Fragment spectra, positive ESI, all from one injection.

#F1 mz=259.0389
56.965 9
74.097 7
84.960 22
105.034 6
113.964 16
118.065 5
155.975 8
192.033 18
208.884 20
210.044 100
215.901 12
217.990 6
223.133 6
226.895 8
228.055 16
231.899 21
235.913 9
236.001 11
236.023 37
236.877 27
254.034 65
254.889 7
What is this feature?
By mass alone: 118.065 C8H8N+. No confident formula. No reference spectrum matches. Retention time: 484 s.

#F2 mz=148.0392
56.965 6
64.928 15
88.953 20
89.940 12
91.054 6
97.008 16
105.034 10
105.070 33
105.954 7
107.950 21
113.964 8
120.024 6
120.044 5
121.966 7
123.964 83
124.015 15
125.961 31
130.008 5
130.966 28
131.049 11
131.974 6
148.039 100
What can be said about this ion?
Tentative composition C8H6NO2+. This spectrum alone may not be enough to confirm it. Much of the strong signal is not assigned to this ion. Retention time: 484 s.

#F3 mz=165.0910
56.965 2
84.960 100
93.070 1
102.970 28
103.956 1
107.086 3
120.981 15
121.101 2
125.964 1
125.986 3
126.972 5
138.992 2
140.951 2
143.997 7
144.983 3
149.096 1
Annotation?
Tentative composition C10H13O2+. This spectrum alone may not be enough to confirm it. Much of the strong signal is not assigned to this ion. Retention time: 485 s.

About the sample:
Species: Homo sapiens
Instrument: Q Exactive
Study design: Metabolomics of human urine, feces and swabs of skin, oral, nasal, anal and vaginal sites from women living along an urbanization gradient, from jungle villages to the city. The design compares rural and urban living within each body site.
Sample metadata: extract: methanol; clinical group: healthy; material: urine; method: C18 positive ESI, Q Exactive
Project: Amerindians UrbanizationGradient
Repository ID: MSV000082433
